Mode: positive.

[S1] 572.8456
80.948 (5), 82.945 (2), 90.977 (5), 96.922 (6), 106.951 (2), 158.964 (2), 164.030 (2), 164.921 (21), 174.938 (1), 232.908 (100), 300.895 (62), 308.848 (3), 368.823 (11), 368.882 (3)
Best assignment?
Reads as inorganic or metal-containing ion. (p = 0.80). tR 1.9 min.

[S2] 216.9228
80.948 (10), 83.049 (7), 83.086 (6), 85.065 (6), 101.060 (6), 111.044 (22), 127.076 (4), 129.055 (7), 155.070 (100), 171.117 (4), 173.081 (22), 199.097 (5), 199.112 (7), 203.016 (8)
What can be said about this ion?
Reads as salt cluster ion (C2O2ClF3Na3+). A better scan would help confirm this. (p = 0.95). tR 1.9 min.

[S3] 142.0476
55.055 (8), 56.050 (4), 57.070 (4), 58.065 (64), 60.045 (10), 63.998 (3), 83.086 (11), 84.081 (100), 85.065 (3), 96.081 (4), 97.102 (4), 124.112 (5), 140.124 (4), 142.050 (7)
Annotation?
Ion formula C4H9NNaO3+; adduct and structure open. Another ion of the same compound would help confirm this. tR 1.9 min.

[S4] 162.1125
70.065 (15, C4H8N+), 84.960 (38), 88.076 (100, C4H10NO+), 97.991 (2), 102.970 (7), 116.002 (4), 126.092 (12, C7H12NO+), 129.979 (3), 134.013 (3), 143.997 (7), 144.102 (9, C7H14NO2+), 147.990 (2), 148.028 (3), 162.113 (58, precursor)
Annotation?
Tentative composition C7H16NO3+. Another ion of the same compound would help confirm this. (p = 0.88). tR 2.2 min.

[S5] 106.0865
55.935 (100), 58.065 (8, C3H8N+), 60.045 (24, C2H6NO+), 70.065 (56, C4H8N+), 71.049 (61, C4H7O+), 72.937 (20), 73.938 (14), 73.945 (8), 79.054 (17), 80.058 (8), 88.022 (13), 88.076 (91, C4H10NO+), 90.948 (15), 106.086 (58, precursor)
Which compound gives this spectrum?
C4H12NO2+; most likely C4H11NO2 as [M+H]+. No structure assigned. (p = 0.97). tR 3.5 min.
Structure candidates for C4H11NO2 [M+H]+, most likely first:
  2-aminobutane-1,4-diol, NC(CO)CCO, p=0.10
  2-Amino-2-methyl-1,3-propanediol, CC(N)(CO)CO, p=0.10
  3-aminobutane-1,2-diol, CC(N)C(O)CO, p=0.05
  Threoninol, CC(O)C(N)CO, p=0.04
  2-aminobutane-1,1-diol, CCC(N)C(O)O, p=0.04
  not listed, p=0.67

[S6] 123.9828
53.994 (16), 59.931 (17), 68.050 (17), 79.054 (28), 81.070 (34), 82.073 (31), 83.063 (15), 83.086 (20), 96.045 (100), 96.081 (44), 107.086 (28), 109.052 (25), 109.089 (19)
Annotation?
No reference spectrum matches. No confident formula. tR 3.9 min.

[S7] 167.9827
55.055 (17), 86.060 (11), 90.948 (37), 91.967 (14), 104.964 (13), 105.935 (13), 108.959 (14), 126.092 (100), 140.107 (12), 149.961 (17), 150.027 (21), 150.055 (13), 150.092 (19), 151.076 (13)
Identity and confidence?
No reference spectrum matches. No confident formula. tR 5.7 min.

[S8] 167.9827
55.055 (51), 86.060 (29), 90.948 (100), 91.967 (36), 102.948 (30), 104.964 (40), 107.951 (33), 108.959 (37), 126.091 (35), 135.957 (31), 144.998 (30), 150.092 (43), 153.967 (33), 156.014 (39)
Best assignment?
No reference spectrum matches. No confident formula. Losses from the precursor: CH4O to 135.957. tR 7.2 min.

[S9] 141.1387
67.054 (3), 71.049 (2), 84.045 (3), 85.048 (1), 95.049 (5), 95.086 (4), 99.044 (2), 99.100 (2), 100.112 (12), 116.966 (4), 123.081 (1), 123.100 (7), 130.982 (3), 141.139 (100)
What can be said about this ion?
Ion formula C8H17N2+; adduct and structure open. tR 8.7 min.

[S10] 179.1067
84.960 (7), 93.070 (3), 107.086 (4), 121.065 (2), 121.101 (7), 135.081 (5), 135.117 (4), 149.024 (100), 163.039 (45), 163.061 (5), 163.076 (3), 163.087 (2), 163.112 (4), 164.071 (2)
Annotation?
Tentative composition C11H15O2+. Some main peaks are unassigned, so the spectrum may be mixed. tR 9.0 min.

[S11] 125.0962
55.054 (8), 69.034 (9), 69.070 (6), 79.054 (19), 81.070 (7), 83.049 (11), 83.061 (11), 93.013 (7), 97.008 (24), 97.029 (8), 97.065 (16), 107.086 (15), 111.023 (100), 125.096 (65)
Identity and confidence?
Ion formula C8H13O+; adduct and structure open. tR 9.8 min.

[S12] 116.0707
56.050 (18, C3H6N+), 59.990 (12), 69.070 (16), 70.065 (49, C4H8N+), 71.049 (21, C4H7O+), 74.097 (9), 79.054 (21), 81.061 (18), 84.045 (25, C4H6NO+), 88.022 (10), 88.076 (100, C4H10NO+), 96.081 (17), 98.088 (14), 116.071 (55, precursor)
Identity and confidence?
C5H10NO2+; most likely C5H9NO2 as [M+H]+. No structure assigned. (p = 0.81). tR 10.2 min.

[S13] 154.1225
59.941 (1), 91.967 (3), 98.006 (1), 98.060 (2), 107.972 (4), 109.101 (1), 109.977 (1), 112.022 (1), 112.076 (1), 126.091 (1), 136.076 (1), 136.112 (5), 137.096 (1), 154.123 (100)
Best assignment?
Ion formula C9H16NO+; adduct and structure open. tR 10.9 min.

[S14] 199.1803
69.070 (4, C5H9+), 72.044 (4), 74.097 (100, C4H12N+), 83.086 (4, C6H11+), 100.076 (34, C5H10NO+), 111.044 (3), 143.086 (4), 157.102 (4), 166.996 (4), 171.080 (3), 171.117 (4), 185.006 (5), 185.028 (3), 199.181 (49, precursor)
Best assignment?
[M+H]+ of C11H22N2O; a weak lead is 3-cyclohexyl-1,1-diethylurea, CCN(CC)C(=O)NC1CCCCC1 or something close to it. (p = 0.50). tR 11.0 min.
Structure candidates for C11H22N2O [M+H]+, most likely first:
  3-cyclohexyl-1,1-diethylurea, CCN(CC)C(=O)NC1CCCCC1, p=0.28
  not listed, p=0.72

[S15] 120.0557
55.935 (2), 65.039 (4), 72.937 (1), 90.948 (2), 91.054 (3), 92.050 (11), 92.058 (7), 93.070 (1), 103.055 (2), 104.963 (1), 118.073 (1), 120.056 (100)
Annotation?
Ion formula C6H6N3+; adduct and structure open. tR 11.3 min.

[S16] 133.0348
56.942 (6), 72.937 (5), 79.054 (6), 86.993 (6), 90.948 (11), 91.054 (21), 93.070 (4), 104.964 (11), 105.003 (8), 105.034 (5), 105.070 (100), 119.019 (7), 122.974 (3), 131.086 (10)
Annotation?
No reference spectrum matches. No confident formula. tR 11.4 min.

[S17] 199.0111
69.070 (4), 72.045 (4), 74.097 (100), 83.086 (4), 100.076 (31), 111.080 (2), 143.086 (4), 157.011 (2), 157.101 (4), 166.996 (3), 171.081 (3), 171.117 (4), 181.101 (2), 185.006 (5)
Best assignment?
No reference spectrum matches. No confident formula. tR 11.4 min.

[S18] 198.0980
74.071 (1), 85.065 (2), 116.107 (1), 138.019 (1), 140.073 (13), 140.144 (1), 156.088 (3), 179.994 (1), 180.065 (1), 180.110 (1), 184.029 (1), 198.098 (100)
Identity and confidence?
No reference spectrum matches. No confident formula. Losses from the precursor: C2H2O to 156.088. Fragments with one fitting formula: 74.071 C2H8N3+. tR 11.5 min.

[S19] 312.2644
87.044 (10, C4H7O2+), 89.060 (9), 131.071 (3), 133.086 (7), 156.139 (3, C9H18NO+), 175.097 (3), 206.166 (10), 224.176 (17, C12H22N3O+), 238.192 (58, C13H24N3O+), 256.202 (13, C13H26N3O2+), 262.228 (3, C16H28N3+), 280.239 (10, C16H30N3O+), 294.255 (33, C17H32N3O+), 312.265 (100, precursor)
Identity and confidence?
Tentative composition C17H34N3O2+. (p = 0.66). tR 12.2 min.

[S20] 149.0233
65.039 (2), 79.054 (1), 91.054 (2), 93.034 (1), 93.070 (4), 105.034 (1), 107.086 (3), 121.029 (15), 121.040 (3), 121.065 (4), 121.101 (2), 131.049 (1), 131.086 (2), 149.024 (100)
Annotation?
Ion formula C8H5O3+; adduct and structure open. tR 12.3 min.

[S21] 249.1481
109.101 (22, C8H13+), 119.086 (14, C9H11+), 133.101 (17, C10H13+), 137.096 (16, C9H13O+), 161.096 (49, C11H13O+), 175.112 (16, C12H15O+), 189.128 (21, C13H17O+), 189.164 (17), 203.107 (21, C13H15O2+), 203.144 (15, C14H19O+), 231.101 (16), 231.139 (23, C15H19O2+), 231.175 (100), 249.149 (63, precursor)
What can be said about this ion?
C15H21O3+; most likely C15H20O3 as [M+H]+. No structure assigned. (p = 0.92). tR 12.9 min.

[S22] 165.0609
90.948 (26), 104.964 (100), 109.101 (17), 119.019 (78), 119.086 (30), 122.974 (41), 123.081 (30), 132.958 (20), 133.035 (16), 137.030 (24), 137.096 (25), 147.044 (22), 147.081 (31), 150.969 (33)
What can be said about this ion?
Reads as magnesium adduct ion (MgC4H13O5+). (p = 0.79). tR 12.9 min.

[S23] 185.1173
87.044 (16, C4H7O2+), 107.086 (17, C8H11+), 121.102 (17, C9H13+), 125.096 (62, C8H13O+), 129.055 (30, C6H9O3+), 129.070 (22), 139.112 (25, C9H15O+), 142.078 (22), 143.086 (51), 153.055 (20), 157.102 (100), 167.107 (48, C10H15O2+), 170.109 (35), 185.117 (82, precursor)
What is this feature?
C10H17O3+; most likely C10H16O3 as [M+H]+. No structure assigned. (p = 0.83). tR 13.7 min.

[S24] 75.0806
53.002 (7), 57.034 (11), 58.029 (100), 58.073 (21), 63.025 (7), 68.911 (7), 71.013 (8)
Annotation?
C4H11O+; most likely C4H10O as [M+H]+. No structure assigned. tR 13.9 min.

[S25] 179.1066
93.070 (4, C7H9+), 105.070 (6, C8H9+), 107.086 (9, C8H11+), 119.086 (12, C9H11+), 123.044 (4, C7H7O2+), 123.081 (5, C8H11O+), 133.102 (23, C10H13+), 137.060 (7, C8H9O2+), 137.096 (12, C9H13O+), 151.112 (11, C10H15O+), 161.060 (13), 161.096 (19, C11H13O+), 165.007 (6), 179.107 (100, precursor)
Which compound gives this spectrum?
C11H15O2+; most likely C11H14O2 as [M+H]+. No structure assigned. (p = 0.76). tR 14.1 min.
Structure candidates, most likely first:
  Loliolide, CC1(C)CC(O)CC2(C)OC(=O)C=C12 as [M+H-H2O]+, p=0.19
  4a,7-dimethyl-6,8a-dihydro-5H-chromen-2-one, CC1=CC2OC(=O)C=CC2(C)CC1 as [M+H]+, p=0.04
  not listed, p=0.77

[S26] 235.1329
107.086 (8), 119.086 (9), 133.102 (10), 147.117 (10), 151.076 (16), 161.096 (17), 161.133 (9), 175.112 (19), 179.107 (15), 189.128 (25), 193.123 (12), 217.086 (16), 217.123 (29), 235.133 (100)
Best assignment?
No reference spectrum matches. No confident formula. Losses from the precursor: H2O to 217.123, C2H2O to 193.123, CH2O2 to 189.128, C2H4O2 to 175.112. Fragments with one fitting formula: 161.133 C12H17+, 147.117 C11H15+, 133.102 C10H13+, 119.086 C9H11+, 107.086 C8H11+. tR 14.2 min.

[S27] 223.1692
107.086 (32, C8H11+), 121.101 (32, C9H13+), 139.076 (34, C8H11O2+), 147.117 (51, C11H15+), 161.133 (31, C12H17+), 163.112 (69, C11H15O+), 163.148 (100, C12H19+), 167.071 (38), 177.128 (39, C12H17O+), 181.122 (28, C11H17O2+), 187.148 (31, C14H19+), 205.123 (64), 205.159 (40, C14H21O+), 223.169 (46, precursor)
What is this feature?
C14H23O2+; most likely C14H22O2 as [M+H]+. No structure assigned. (p = 0.75). tR 14.8 min.

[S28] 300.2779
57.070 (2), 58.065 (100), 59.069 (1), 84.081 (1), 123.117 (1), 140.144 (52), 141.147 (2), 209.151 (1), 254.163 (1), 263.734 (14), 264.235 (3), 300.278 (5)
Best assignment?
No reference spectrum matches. No confident formula. Fragments with one fitting formula: 58.065 C3H8N+. tR 14.9 min.

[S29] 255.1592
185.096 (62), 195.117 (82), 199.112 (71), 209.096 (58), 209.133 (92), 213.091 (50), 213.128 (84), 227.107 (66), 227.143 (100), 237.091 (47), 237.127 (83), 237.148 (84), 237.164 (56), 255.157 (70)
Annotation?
Tentative composition C14H23O4+. A better scan would help confirm this. tR 15.1 min.

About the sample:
MS platform: Q Exactive HF
Preparation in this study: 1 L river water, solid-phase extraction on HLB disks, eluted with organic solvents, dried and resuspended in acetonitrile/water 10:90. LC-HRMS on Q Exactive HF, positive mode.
Material: river surface water
Method: LC-HRMS Q Exactive HF, positive mode
Setting: river, Luxembourg monitoring
Extract: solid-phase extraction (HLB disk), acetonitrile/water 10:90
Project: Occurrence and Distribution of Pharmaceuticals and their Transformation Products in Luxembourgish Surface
